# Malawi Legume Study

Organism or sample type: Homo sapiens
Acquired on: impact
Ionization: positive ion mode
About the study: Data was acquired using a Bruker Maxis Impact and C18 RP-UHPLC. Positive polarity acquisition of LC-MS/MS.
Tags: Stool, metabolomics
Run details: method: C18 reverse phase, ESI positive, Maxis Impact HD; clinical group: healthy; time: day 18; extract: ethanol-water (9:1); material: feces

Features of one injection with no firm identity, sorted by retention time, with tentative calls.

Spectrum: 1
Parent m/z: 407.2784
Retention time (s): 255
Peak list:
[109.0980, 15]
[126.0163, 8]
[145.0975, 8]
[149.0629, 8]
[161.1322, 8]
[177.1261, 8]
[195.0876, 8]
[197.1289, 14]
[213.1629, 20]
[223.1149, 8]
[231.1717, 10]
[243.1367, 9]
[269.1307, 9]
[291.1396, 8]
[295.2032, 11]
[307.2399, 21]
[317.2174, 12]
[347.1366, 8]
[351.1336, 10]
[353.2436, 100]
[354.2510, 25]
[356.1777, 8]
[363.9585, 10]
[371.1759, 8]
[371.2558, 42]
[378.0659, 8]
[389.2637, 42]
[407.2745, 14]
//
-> The ion is C24H39O5+.

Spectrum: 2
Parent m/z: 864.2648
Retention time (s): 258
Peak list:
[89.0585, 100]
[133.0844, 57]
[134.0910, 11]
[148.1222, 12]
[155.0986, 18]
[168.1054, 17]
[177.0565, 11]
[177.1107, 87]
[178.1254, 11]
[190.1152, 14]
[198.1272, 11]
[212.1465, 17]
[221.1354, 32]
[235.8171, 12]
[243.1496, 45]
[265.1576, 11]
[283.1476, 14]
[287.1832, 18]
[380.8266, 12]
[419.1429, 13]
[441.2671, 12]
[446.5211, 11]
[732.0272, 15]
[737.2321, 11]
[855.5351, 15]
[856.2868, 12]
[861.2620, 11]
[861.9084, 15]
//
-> Low-mass fragments fit 89.0585 C4H9O2+. Commonly read as 89.0585 (polyethylene glycol unit), though other structures fit. No confident formula. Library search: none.

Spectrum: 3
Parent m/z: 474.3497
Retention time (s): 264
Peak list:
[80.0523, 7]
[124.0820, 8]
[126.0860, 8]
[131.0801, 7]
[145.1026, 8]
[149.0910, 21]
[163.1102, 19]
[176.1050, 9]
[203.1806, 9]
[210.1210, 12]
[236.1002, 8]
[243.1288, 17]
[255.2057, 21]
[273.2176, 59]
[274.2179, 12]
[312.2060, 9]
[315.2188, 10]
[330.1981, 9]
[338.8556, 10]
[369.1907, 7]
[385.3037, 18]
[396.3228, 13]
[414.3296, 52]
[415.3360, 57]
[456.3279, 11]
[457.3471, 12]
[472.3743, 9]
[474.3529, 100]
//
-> Precursor loses C2H4O2 to 414.3296. Low-mass fragments fit 149.0910 C5H13N2O3+. No confident formula. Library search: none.

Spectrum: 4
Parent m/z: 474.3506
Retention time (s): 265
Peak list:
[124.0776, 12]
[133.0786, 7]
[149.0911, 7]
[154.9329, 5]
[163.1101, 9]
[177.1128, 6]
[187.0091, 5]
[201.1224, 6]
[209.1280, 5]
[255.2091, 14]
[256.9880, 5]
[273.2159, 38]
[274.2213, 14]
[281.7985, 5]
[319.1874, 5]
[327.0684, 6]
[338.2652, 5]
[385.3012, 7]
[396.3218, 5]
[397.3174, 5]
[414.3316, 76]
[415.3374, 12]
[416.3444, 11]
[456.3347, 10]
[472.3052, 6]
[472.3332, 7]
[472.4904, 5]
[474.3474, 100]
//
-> Precursor loses C2H4O2 to 414.3316. Low-mass fragments fit 149.0911 C5H13N2O3+. No confident formula. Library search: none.

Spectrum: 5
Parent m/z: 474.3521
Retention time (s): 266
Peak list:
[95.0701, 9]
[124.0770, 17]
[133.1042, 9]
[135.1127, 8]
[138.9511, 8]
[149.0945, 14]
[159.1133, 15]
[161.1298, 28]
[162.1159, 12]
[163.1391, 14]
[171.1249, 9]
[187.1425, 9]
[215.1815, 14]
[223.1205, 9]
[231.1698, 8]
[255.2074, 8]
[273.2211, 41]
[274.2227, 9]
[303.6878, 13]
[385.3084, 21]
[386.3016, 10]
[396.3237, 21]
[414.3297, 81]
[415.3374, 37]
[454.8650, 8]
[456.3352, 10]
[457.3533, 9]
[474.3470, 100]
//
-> Precursor loses C2H4O2 to 414.3297. Low-mass fragments fit 124.0770 C7H10NO+. No confident formula. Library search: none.

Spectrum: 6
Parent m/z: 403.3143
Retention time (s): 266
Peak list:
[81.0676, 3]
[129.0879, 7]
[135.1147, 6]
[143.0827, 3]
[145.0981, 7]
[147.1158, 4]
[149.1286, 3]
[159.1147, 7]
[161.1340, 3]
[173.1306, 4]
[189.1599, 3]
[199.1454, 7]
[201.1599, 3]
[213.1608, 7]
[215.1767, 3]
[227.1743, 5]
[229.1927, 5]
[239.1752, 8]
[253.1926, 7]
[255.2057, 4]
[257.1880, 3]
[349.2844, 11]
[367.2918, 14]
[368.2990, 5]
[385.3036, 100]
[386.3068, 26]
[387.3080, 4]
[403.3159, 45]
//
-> Best ion formula, uncertain: C21H43N2O5+. A better scan would help confirm this. (p = 0.70).
Peaks: 145.0981: C6H13N2O2+; 147.1158: C11H15+; 199.1454: C10H19N2O2+; 213.1608: C11H21N2O2+; 227.1743: C12H23N2O2+; 229.1927: C12H25N2O2+; 349.2844: C21H37N2O2+ (loss of 3 H2O); 385.3036: C21H41N2O4+ (loss of H2O); 403.3159: C21H43N2O5+ (precursor)

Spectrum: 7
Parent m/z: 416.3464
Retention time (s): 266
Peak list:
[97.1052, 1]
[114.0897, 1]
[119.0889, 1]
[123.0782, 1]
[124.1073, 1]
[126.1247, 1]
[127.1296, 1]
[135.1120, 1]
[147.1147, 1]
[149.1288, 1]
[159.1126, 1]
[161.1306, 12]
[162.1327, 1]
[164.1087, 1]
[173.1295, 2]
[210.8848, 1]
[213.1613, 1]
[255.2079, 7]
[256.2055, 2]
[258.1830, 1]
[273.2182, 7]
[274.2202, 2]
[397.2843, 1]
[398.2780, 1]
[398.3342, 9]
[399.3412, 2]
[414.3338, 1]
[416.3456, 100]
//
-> Precursor loses H2O to 398.3342. Low-mass fragments fit 135.1120 C5H15N2O2+. No confident formula. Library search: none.

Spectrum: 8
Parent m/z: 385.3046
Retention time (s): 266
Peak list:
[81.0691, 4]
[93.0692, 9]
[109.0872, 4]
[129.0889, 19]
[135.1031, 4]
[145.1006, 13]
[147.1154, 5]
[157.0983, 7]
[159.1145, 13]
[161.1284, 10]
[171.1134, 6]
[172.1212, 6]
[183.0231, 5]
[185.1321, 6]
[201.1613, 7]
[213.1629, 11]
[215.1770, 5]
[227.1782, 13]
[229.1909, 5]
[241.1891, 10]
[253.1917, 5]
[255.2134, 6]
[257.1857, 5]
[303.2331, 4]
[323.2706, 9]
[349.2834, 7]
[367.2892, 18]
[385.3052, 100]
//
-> Precursor loses 2 H2O to 349.2834. No confident formula. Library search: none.

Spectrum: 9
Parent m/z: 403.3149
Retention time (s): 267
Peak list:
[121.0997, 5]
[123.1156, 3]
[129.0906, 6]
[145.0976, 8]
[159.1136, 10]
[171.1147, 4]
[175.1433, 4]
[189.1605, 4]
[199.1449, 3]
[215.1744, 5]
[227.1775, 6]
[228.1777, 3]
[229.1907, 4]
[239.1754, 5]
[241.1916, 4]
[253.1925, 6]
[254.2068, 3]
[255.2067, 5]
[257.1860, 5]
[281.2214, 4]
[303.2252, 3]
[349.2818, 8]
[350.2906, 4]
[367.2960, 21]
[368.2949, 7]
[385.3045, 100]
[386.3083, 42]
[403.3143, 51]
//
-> Best ion formula, uncertain: C21H43N2O5+. A better scan would help confirm this. (p = 0.69).
Peaks: 129.0906: C7H13O2+; 145.0976: C6H13N2O2+; 159.1136: C7H15N2O2+; 215.1744: C11H23N2O2+; 255.2067: C14H27N2O2+; 257.1860: C13H25N2O3+; 350.2906: C18H40NO5+ (loss of C3H3N); 367.2960: C21H39N2O3+ (loss of 2 H2O); 385.3045: C21H41N2O4+ (loss of H2O); 403.3143: C21H43N2O5+ (precursor)

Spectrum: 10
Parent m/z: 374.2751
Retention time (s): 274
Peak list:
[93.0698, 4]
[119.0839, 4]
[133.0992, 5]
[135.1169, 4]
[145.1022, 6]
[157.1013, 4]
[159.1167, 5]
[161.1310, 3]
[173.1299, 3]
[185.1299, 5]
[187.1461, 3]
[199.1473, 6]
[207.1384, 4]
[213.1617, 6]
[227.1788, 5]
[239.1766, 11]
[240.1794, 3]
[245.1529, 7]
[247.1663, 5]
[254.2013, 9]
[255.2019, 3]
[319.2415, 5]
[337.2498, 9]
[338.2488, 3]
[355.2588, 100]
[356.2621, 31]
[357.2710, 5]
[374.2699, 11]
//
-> Low-mass fragments fit 159.1167 C12H15+, 145.1022 C11H13+. No confident formula. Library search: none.

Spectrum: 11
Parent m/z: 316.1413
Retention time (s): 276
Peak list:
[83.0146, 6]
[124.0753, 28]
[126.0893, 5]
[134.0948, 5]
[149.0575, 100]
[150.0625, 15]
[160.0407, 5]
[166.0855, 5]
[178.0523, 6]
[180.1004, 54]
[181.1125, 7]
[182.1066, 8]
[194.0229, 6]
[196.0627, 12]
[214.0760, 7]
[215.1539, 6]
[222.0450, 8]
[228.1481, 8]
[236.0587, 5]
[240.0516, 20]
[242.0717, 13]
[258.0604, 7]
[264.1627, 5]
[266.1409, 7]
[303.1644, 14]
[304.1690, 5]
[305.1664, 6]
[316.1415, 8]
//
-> Best ion formula, uncertain: C15H18N5O3+. (p = 0.53).
Peaks: 124.0753: C7H10NO+; 160.0407: C9H6NO2+; 166.0855: C9H12NO2+; 196.0627: C10H6N5+; 228.1481: C14H18N3+ (loss of CN2O3); 258.0604: C11H8N5O3+ (loss of C4H10); 316.1415: C15H18N5O3+ (precursor)

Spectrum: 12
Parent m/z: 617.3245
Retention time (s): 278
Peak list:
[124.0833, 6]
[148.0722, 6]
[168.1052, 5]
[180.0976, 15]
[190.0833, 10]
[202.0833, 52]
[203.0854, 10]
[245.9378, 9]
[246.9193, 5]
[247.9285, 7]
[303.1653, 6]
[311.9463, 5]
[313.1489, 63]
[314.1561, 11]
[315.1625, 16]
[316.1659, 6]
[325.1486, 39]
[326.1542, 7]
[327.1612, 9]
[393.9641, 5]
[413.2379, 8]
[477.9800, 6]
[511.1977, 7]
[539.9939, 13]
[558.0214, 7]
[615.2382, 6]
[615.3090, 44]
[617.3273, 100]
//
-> Best ion formula, uncertain: C33H44N4NaO6+. The selected precursor is its M+2 isotope peak. (p = 0.70)

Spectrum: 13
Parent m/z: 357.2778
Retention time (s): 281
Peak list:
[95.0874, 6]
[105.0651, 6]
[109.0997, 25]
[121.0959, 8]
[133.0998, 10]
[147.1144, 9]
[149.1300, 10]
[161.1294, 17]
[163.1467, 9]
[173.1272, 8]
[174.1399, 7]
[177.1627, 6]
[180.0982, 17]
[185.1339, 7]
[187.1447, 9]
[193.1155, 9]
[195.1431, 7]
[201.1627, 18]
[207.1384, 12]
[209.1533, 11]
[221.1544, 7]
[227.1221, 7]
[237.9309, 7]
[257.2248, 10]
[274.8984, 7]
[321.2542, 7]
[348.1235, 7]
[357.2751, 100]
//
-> Low-mass fragments fit 121.0959 C4H13N2O2+, 105.0651 C3H9N2O2+. No confident formula. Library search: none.

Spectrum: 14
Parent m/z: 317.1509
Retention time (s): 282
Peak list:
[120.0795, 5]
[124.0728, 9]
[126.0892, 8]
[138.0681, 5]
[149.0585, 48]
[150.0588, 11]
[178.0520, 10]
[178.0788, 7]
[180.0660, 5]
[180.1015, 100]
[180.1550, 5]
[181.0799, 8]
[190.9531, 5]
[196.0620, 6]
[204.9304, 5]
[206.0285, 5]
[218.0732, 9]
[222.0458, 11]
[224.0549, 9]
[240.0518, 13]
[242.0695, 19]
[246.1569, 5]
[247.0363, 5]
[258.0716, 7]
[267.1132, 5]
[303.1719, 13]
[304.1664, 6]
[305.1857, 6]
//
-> Best ion formula, uncertain: C17H21N2O4+. (p = 0.53).
Peaks: 149.0585: C9H9O2+; 180.0660: C9H10NO3+; 180.1015: C10H14NO2+; 196.0620: C9H10NO4+; 267.1132: C16H15N2O2+ (loss of CH6O2)

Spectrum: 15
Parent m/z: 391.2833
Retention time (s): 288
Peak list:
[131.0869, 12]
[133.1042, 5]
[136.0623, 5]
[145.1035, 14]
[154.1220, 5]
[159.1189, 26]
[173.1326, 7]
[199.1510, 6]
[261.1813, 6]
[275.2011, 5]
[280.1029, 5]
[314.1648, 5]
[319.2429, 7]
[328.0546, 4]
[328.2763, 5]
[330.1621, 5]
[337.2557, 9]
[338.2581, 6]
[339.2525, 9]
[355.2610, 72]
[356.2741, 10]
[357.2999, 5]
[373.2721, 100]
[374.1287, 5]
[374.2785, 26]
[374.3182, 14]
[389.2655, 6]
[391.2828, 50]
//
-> C24H39O4+; most likely C24H38O4 as [M+H]+. No structure assigned. Class: Steroids and steroid derivatives. (p = 0.73).
Peaks: 131.0869: C10H11+; 173.1326: C13H17+; 275.2011: C18H27O2+; 319.2429: C24H31+ (loss of H8O4); 339.2525: C20H35O4+ (loss of C4H4); 355.2610: C24H35O2+ (loss of 2 H2O); 373.2721: C24H37O3+ (loss of H2O); 391.2828: C24H39O4+ (precursor)

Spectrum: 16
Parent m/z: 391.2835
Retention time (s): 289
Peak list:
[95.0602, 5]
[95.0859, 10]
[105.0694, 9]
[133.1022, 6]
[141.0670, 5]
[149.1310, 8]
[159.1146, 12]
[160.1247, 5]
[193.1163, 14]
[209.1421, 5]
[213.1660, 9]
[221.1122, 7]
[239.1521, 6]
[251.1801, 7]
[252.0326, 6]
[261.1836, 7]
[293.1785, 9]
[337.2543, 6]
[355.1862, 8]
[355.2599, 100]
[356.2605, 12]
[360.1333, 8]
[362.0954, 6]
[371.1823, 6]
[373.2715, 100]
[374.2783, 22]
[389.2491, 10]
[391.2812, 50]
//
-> The ion is C24H39O4+. A better scan would help confirm this.

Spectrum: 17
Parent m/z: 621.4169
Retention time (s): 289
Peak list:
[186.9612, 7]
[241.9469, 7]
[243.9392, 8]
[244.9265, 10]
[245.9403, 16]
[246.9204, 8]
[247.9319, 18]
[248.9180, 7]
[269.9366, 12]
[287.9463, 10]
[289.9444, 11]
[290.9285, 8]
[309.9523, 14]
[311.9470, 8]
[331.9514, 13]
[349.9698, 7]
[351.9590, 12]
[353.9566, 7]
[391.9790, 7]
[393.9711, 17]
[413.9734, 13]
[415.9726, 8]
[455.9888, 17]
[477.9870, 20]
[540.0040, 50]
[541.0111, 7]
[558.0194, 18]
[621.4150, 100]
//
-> Best ion formula, uncertain: C30H62NaO11+. This ion alone may not settle the call. Some main peaks are unassigned, so the spectrum may be mixed.

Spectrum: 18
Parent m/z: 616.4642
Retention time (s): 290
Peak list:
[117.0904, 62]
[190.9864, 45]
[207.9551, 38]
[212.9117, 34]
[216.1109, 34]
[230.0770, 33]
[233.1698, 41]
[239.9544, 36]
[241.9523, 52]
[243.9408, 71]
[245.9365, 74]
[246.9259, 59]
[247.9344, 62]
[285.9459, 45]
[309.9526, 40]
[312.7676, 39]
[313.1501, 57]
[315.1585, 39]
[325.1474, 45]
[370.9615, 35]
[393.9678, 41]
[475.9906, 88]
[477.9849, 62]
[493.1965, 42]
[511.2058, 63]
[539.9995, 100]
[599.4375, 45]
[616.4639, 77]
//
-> The ion is C30H66NO11+. A better scan would help confirm this. Some main peaks are unassigned, so the spectrum may be mixed.

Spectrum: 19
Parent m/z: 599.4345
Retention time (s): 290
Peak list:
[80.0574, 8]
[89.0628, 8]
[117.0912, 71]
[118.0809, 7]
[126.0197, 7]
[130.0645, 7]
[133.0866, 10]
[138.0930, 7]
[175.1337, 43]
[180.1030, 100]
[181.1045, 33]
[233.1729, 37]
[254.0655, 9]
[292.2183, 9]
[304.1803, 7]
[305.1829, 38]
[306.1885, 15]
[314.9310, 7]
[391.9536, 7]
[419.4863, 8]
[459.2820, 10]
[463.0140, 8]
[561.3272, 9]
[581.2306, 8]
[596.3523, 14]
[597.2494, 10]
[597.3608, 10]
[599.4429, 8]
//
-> The ion is C30H63O11+. A better scan would help confirm this. Some main peaks are unassigned, so the spectrum may be mixed.
